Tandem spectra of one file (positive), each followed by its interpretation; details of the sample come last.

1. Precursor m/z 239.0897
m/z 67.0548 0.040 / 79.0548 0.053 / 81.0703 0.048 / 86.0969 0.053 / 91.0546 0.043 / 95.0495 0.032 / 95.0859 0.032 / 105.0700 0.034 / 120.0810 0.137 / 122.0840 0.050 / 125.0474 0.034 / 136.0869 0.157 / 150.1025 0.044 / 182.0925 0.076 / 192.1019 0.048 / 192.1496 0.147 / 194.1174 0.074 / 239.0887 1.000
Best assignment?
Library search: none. Formula: undetermined. By mass alone: 136.0869 C7H10N3+, 120.0810 C8H10N+, 105.0700 C8H9+, 95.0859 C7H11+, 95.0495 C6H7O+, 86.0969 C5H12N+, 81.0703 C6H9+, 79.0548 C6H7+, 67.0548 C5H7+. Possible markers: 120.0810 (phenylalanine immonium), 86.0969 (leucine or isoleucine immonium). RT 137 s.

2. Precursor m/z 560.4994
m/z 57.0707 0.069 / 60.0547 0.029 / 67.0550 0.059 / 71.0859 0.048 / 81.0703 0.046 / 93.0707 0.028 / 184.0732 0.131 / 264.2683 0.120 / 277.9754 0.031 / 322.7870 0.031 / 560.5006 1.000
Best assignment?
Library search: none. Formula: undetermined. By mass alone: 93.0707 C7H9+, 81.0703 C6H9+, 71.0859 C5H11+, 67.0550 C5H7+, 57.0707 C4H9+. RT 237 s.

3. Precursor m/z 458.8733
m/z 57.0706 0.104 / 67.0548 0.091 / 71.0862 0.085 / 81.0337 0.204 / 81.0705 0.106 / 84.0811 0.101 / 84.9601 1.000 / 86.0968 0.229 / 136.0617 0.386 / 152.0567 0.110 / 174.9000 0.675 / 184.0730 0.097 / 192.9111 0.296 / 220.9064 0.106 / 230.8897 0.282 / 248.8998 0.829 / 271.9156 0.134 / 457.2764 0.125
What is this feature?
Reads as inorganic or metal-containing ion. Confidence 0.80. RT 359 s.

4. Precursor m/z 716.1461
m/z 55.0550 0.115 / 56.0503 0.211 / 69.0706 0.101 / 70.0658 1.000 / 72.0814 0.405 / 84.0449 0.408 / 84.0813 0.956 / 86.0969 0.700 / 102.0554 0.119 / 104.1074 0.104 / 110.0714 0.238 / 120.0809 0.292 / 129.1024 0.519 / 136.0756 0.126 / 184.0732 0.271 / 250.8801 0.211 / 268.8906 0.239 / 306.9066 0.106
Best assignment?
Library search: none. Formula: undetermined. By mass alone: 120.0809 C8H10N+, 110.0714 C5H8N3+, 104.1074 C5H14NO+, 102.0554 C4H8NO2+, 86.0969 C5H12N+, 84.0813 C5H10N+, 84.0449 C4H6NO+, 72.0814 C4H10N+, 70.0658 C4H8N+, 69.0706 C5H9+, 56.0503 C3H6N+, 55.0550 C4H7+. Possible markers: 120.0809 (phenylalanine immonium), 110.0714 (histidine immonium), 84.0813 (lysine or pipecolate immonium). RT 354 s.

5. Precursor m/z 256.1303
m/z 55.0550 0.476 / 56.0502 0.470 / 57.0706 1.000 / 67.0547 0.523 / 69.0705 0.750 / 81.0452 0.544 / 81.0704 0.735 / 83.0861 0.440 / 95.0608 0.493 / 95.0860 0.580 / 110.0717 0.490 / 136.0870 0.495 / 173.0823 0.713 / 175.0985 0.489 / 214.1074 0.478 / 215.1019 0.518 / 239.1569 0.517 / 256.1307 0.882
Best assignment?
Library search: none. Formula: undetermined. By mass alone: 136.0870 C7H10N3+, 95.0860 C7H11+, 95.0608 C5H7N2+, 83.0861 C6H11+, 81.0704 C6H9+, 81.0452 C4H5N2+, 69.0705 C5H9+, 67.0547 C5H7+, 57.0706 C4H9+, 56.0502 C3H6N+, 55.0550 C4H7+. RT 319 s.

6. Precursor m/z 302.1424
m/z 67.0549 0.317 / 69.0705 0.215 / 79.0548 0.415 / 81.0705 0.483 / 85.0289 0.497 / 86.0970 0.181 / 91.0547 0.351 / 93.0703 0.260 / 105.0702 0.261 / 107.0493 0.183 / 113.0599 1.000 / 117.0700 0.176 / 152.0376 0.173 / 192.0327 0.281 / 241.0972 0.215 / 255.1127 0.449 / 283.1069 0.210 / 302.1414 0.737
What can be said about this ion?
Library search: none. Tentative formulas, best first: C14H24NO4S+ (score 0.14, explains 85%). By mass alone: 117.0700 C9H9+, 113.0599 C6H9O2+, 105.0702 C8H9+, 93.0703 C7H9+, 91.0547 C7H7+, 86.0970 C5H12N+, 85.0289 C4H5O2+, 81.0705 C6H9+, 79.0548 C6H7+, 69.0705 C5H9+, 67.0549 C5H7+. Possible markers: 91.0547 (benzyl or tropylium). RT 142 s.

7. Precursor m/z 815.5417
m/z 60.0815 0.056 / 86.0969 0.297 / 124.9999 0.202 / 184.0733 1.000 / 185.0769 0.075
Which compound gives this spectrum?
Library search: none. Formula: undetermined. By mass alone: 86.0969 C5H12N+, 60.0815 C3H10N+. RT 330 s.

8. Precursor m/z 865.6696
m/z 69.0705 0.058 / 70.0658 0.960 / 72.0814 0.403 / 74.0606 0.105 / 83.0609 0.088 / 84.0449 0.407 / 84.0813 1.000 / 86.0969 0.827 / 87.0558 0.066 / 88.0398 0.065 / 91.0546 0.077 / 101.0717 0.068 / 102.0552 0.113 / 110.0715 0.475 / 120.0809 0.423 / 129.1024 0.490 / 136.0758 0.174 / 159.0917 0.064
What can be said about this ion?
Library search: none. Formula: undetermined. By mass alone: 159.0917 C10H11N2+, 120.0809 C8H10N+, 110.0715 C5H8N3+, 102.0552 C4H8NO2+, 101.0717 C4H9N2O+, 91.0546 C7H7+, 88.0398 C3H6NO2+, 87.0558 C3H7N2O+, 86.0969 C5H12N+, 84.0813 C5H10N+, 84.0449 C4H6NO+, 83.0609 C4H7N2+, 74.0606 C3H8NO+, 72.0814 C4H10N+, 70.0658 C4H8N+, 69.0705 C5H9+. Possible markers: 120.0809 (phenylalanine immonium), 110.0715 (histidine immonium), 84.0813 (lysine or pipecolate immonium). RT 363 s.

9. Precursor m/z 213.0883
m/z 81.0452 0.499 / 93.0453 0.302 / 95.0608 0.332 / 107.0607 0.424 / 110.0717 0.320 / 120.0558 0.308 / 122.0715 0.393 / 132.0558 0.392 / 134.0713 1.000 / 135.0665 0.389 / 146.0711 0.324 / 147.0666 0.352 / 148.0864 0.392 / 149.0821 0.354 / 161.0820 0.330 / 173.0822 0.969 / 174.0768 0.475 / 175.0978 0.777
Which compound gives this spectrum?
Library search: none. Formula: undetermined. By mass alone: 146.0711 C8H8N3+, 134.0713 C7H8N3+, 132.0558 C7H6N3+, 107.0607 C6H7N2+, 95.0608 C5H7N2+, 93.0453 C5H5N2+, 81.0452 C4H5N2+. RT 306 s.

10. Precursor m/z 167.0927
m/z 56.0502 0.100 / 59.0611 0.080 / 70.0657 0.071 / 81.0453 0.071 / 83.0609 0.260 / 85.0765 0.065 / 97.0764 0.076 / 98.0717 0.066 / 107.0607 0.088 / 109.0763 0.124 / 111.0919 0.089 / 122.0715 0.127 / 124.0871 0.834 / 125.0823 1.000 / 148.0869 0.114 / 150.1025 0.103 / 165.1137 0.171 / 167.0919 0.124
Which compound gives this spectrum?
Likely formula C7H10N4O ([M+H]+, ion C7H11N4O+). Confidence 0.70. RT 329 s.
Peaks: m/z 167.0919 C7H11N4O+ (precursor); m/z 125.0823 C5H9N4+; m/z 124.0871 C6H10N3+; m/z 122.0715 C6H8N3+; m/z 111.0919 C6H11N2+; m/z 109.0763 C6H9N2+; m/z 107.0607 C6H7N2+; m/z 98.0717 C4H8N3+; m/z 97.0764 C5H9N2+; m/z 85.0765 C4H9N2+; m/z 83.0609 C4H7N2+; m/z 81.0453 C4H5N2+; m/z 70.0657 C4H8N+; m/z 59.0611 C2H7N2+; m/z 56.0502 C3H6N+

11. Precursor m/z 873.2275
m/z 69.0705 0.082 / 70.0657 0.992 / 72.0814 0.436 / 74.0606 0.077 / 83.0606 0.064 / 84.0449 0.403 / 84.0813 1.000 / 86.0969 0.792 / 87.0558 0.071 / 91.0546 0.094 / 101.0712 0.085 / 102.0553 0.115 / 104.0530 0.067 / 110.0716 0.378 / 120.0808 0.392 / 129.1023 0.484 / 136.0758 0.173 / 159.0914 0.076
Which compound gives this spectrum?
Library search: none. Formula: undetermined. By mass alone: 159.0914 C10H11N2+, 120.0808 C8H10N+, 110.0716 C5H8N3+, 102.0553 C4H8NO2+, 101.0712 C4H9N2O+, 91.0546 C7H7+, 87.0558 C3H7N2O+, 86.0969 C5H12N+, 84.0813 C5H10N+, 84.0449 C4H6NO+, 83.0606 C4H7N2+, 74.0606 C3H8NO+, 72.0814 C4H10N+, 70.0657 C4H8N+, 69.0705 C5H9+. Possible markers: 120.0808 (phenylalanine immonium), 110.0716 (histidine immonium), 84.0813 (lysine or pipecolate immonium). RT 359 s.

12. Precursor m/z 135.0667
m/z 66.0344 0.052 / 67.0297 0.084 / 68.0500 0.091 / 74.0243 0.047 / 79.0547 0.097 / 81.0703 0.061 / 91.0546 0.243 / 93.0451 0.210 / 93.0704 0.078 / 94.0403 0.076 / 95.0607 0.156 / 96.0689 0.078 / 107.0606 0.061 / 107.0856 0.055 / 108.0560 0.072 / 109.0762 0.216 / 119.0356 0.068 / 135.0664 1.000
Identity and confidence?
Best ion formula, uncertain: C6H7N4+. RT 338 s.

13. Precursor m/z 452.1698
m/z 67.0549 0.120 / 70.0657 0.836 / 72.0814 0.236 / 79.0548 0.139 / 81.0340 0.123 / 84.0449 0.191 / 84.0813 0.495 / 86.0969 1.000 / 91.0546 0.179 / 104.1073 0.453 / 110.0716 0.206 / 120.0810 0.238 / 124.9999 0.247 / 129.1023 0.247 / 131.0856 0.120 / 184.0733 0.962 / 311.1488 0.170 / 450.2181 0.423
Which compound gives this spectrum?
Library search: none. Formula: undetermined. By mass alone: 131.0856 C10H11+, 120.0810 C8H10N+, 110.0716 C5H8N3+, 104.1073 C5H14NO+, 91.0546 C7H7+, 86.0969 C5H12N+, 84.0813 C5H10N+, 84.0449 C4H6NO+, 81.0340 C5H5O+, 79.0548 C6H7+, 72.0814 C4H10N+, 70.0657 C4H8N+, 67.0549 C5H7+. Possible markers: 120.0810 (phenylalanine immonium), 110.0716 (histidine immonium), 104.1073 (choline). RT 136 s.

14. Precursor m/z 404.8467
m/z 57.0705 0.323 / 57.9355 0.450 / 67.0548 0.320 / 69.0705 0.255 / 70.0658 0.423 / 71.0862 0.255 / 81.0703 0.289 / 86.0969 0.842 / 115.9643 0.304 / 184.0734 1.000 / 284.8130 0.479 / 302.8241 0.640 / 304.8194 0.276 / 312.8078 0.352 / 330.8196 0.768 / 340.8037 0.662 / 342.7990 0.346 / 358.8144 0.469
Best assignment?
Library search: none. Formula: undetermined. By mass alone: 86.0969 C5H12N+, 81.0703 C6H9+, 71.0862 C5H11+, 70.0658 C4H8N+, 69.0705 C5H9+, 67.0548 C5H7+, 57.0705 C4H9+. Possible markers: 70.0658 (proline immonium). RT 344 s.

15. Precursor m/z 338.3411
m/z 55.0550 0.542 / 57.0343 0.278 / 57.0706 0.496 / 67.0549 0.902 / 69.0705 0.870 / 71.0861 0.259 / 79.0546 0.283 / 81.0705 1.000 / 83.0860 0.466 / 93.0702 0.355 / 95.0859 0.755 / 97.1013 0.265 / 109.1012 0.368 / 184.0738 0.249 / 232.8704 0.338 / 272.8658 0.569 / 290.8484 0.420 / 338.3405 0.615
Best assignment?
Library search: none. Tentative formulas, best first: C22H44NO+ (score 0.80, explains 74%). The first would be C22H43NO as [M+H]+. Under C22H44NO+: fragments: 109.1012 C8H13+, 97.1013 C7H13+, 95.0859 C7H11+, 93.0702 C7H9+, 83.0860 C6H11+, 81.0705 C6H9+, 79.0546 C6H7+, 71.0861 C5H11+, 69.0705 C5H9+, 67.0549 C5H7+, 57.0706 C4H9+, 57.0343 C3H5O+, 55.0550 C4H7+. RT 345 s.

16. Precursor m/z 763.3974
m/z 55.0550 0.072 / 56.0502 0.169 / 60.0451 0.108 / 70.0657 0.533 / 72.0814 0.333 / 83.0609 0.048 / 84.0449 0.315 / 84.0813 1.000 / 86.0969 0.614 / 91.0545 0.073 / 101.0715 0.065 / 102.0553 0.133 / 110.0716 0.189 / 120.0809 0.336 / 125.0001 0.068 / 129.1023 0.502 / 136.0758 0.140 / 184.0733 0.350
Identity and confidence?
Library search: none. Formula: undetermined. By mass alone: 120.0809 C8H10N+, 110.0716 C5H8N3+, 102.0553 C4H8NO2+, 101.0715 C4H9N2O+, 91.0545 C7H7+, 86.0969 C5H12N+, 84.0813 C5H10N+, 84.0449 C4H6NO+, 72.0814 C4H10N+, 70.0657 C4H8N+, 60.0451 C2H6NO+, 56.0502 C3H6N+, 55.0550 C4H7+. Possible markers: 120.0809 (phenylalanine immonium), 110.0716 (histidine immonium), 84.0813 (lysine or pipecolate immonium). RT 358 s.

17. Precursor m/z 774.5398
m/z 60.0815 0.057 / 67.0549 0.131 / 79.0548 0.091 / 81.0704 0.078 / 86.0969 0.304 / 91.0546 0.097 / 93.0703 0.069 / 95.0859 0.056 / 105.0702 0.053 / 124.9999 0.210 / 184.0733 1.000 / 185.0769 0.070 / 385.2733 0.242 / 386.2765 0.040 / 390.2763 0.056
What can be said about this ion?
Best ion formula, uncertain: C45H77NO7P+. Likely class: Glycerophospholipids. This scan alone may not settle the call. Confidence 0.88. RT 250 s.
Peaks: m/z 390.2763 C20H41NO4P+; m/z 184.0733 C5H15NO4P+; m/z 124.9999 C2H6O4P+; m/z 105.0702 C8H9+; m/z 95.0859 C7H11+; m/z 93.0703 C7H9+; m/z 91.0546 C7H7+; m/z 86.0969 C5H12N+; m/z 81.0704 C6H9+; m/z 79.0548 C6H7+; m/z 67.0549 C5H7+; m/z 60.0815 C3H10N+

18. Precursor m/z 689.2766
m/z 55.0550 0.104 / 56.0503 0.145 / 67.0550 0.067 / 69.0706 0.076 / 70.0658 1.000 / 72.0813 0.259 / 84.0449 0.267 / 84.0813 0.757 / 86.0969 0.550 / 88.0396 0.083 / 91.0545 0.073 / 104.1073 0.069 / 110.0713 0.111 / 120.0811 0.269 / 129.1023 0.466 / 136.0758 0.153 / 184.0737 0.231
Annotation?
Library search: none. Tentative formulas, best first: C30H45N2O16+ (score 0.09, explains 96%). By mass alone: 120.0811 C8H10N+, 110.0713 C5H8N3+, 104.1073 C5H14NO+, 91.0545 C7H7+, 88.0396 C3H6NO2+, 86.0969 C5H12N+, 84.0813 C5H10N+, 84.0449 C4H6NO+, 72.0813 C4H10N+, 70.0658 C4H8N+, 69.0706 C5H9+, 67.0550 C5H7+, 56.0503 C3H6N+, 55.0550 C4H7+. Possible markers: 120.0811 (phenylalanine immonium), 84.0813 (lysine or pipecolate immonium), 84.0449 (glutamate or glutamine fragment). RT 354 s.

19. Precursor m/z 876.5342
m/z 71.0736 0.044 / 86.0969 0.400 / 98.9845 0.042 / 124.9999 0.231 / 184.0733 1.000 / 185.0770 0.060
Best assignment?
Best ion formula, uncertain: C46H80NNaO11P+. Another ion of the same compound would help confirm this. Confidence 0.66. RT 194 s.
Peaks: m/z 86.0969 C5H12N+

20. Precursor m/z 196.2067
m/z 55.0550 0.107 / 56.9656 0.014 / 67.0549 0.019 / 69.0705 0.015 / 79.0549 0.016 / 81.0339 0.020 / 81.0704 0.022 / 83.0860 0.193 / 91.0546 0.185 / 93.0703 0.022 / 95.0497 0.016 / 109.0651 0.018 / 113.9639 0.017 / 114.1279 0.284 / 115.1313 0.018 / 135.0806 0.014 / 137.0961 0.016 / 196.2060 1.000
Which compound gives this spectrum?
Likely formula C13H25N ([M+H]+, ion C13H26N+). Confidence 0.81. RT 138 s.
Ranked candidates for C13H25N [M+H]+: N,N-Dicyclohexylmethylamine, CN(C1CCCCC1)C1CCCCC1, p=15%; other, p=85%
Peaks: m/z 196.2060 C13H26N+ (precursor); m/z 114.1279 C7H16N+; m/z 93.0703 C7H9+; m/z 83.0860 C6H11+; m/z 81.0704 C6H9+; m/z 79.0549 C6H7+; m/z 69.0705 C5H9+; m/z 67.0549 C5H7+; m/z 55.0550 C4H7+

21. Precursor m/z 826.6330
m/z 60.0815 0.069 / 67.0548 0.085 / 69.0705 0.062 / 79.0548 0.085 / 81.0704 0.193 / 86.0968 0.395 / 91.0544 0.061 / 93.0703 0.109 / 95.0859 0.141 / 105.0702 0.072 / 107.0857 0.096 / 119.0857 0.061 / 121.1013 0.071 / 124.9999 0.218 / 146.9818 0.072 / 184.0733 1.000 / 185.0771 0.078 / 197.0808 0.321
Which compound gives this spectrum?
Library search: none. Formula: undetermined. By mass alone: 121.1013 C9H13+, 119.0857 C9H11+, 107.0857 C8H11+, 105.0702 C8H9+, 95.0859 C7H11+, 93.0703 C7H9+, 91.0544 C7H7+, 86.0968 C5H12N+, 81.0704 C6H9+, 79.0548 C6H7+, 69.0705 C5H9+, 67.0548 C5H7+, 60.0815 C3H10N+. RT 296 s.

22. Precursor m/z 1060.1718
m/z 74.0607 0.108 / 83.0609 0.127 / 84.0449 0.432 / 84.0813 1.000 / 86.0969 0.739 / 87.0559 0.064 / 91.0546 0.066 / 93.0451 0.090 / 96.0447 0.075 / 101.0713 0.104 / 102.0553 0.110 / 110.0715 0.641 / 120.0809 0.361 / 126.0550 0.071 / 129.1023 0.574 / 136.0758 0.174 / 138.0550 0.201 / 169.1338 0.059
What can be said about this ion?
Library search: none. Formula: undetermined. By mass alone: 120.0809 C8H10N+, 110.0715 C5H8N3+, 102.0553 C4H8NO2+, 101.0713 C4H9N2O+, 96.0447 C5H6NO+, 93.0451 C5H5N2+, 91.0546 C7H7+, 87.0559 C3H7N2O+, 86.0969 C5H12N+, 84.0813 C5H10N+, 84.0449 C4H6NO+, 83.0609 C4H7N2+, 74.0607 C3H8NO+. Possible markers: 120.0809 (phenylalanine immonium), 110.0715 (histidine immonium), 86.0969 (leucine or isoleucine immonium). RT 358 s.

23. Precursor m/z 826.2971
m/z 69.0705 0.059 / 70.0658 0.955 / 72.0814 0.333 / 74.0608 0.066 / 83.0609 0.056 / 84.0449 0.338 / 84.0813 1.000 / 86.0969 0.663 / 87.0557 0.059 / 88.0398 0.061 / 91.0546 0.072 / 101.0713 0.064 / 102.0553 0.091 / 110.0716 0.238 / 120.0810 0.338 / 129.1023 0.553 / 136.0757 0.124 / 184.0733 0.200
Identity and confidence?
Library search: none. Formula: undetermined. By mass alone: 120.0810 C8H10N+, 110.0716 C5H8N3+, 102.0553 C4H8NO2+, 101.0713 C4H9N2O+, 91.0546 C7H7+, 88.0398 C3H6NO2+, 87.0557 C3H7N2O+, 86.0969 C5H12N+, 84.0813 C5H10N+, 84.0449 C4H6NO+, 83.0609 C4H7N2+, 74.0608 C3H8NO+, 72.0814 C4H10N+, 70.0658 C4H8N+, 69.0705 C5H9+. Possible markers: 120.0810 (phenylalanine immonium), 110.0716 (histidine immonium), 84.0813 (lysine or pipecolate immonium). RT 354 s.

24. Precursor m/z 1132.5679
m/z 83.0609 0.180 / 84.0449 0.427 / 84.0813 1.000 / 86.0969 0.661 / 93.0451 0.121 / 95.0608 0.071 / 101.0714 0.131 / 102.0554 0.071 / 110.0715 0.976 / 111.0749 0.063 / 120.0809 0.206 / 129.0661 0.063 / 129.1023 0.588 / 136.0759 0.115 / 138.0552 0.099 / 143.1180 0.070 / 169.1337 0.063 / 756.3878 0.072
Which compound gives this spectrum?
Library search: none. Formula: undetermined. By mass alone: 129.0661 C5H9N2O2+, 120.0809 C8H10N+, 110.0715 C5H8N3+, 102.0554 C4H8NO2+, 101.0714 C4H9N2O+, 95.0608 C5H7N2+, 93.0451 C5H5N2+, 86.0969 C5H12N+, 84.0813 C5H10N+, 84.0449 C4H6NO+, 83.0609 C4H7N2+. Possible markers: 120.0809 (phenylalanine immonium), 110.0715 (histidine immonium), 86.0969 (leucine or isoleucine immonium). RT 361 s.

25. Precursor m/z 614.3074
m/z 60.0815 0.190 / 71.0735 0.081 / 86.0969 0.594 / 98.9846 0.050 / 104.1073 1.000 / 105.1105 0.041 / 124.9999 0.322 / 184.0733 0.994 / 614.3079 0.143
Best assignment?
Best ion formula, uncertain: C30H49NO10P+. Likely class: Glycerophospholipids. Confidence 0.90. RT 159 s.
Peaks: m/z 614.3079 C30H49NO10P+ (precursor); m/z 184.0733 C5H15NO4P+; m/z 124.9999 C2H6O4P+; m/z 104.1073 C5H14NO+; m/z 98.9846 H4O4P+; m/z 86.0969 C5H12N+; m/z 60.0815 C3H10N+

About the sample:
Organism or sample type: Mus musculus
Mass spectrometer: Q Exactive
Extract: methanol-water (1:1)
Latitude and longitude as deposited: 35.19 N, 97.44 W
Method: C8 column, positive mode, Q Exactive
Material: heart slices
Title: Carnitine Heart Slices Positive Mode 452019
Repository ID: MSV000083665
